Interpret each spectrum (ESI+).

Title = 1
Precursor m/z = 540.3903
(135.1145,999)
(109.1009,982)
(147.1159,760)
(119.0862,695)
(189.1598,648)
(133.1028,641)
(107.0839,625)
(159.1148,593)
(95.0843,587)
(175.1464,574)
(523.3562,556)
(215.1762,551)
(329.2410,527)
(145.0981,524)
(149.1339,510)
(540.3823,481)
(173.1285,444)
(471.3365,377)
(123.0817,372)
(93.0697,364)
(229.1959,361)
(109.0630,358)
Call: Composition C30H54NO7+; not identified further. A better scan would help confirm this. Elutes at 5.4 min.

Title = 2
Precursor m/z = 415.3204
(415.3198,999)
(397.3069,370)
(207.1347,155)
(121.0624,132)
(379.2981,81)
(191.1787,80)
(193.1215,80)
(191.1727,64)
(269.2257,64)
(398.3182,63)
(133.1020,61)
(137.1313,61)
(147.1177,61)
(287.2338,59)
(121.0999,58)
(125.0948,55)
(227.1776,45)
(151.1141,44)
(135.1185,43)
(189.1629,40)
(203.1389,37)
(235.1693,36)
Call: Best ion formula, uncertain: C27H43O3+. Elutes at 5.7 min.

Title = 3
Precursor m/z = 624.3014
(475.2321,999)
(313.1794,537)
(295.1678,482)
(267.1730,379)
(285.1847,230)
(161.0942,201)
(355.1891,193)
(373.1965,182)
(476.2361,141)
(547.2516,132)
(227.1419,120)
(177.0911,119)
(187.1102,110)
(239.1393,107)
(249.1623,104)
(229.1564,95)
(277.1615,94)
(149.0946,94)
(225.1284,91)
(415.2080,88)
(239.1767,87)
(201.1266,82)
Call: Ion C31H46NO12+, likely [M+NH4]+ of C31H42O12; structure open. Class: Prenol lipids. Elutes at 5.5 min.
Peak assignments: m/z 547.2516 C29H39O10+ (loss of C2H7NO2); m/z 475.2321 C26H35O8+ (loss of C5H11NO4); m/z 355.1891 C22H27O4+; m/z 313.1794 C20H25O3+; m/z 295.1678 C20H23O2+; m/z 285.1847 C19H25O2+; m/z 267.1730 C19H23O+; m/z 249.1623 C19H21+; m/z 227.1419 C16H19O+; m/z 201.1266 C14H17O+; m/z 177.0911 C11H13O2+

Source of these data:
Organism or sample type: Euphorbia segetalis
Mass spectrometer: Maxis II q-TOF
Preparation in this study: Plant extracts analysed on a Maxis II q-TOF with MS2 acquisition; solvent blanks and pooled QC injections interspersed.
Data set: Various plant parts
MassIVE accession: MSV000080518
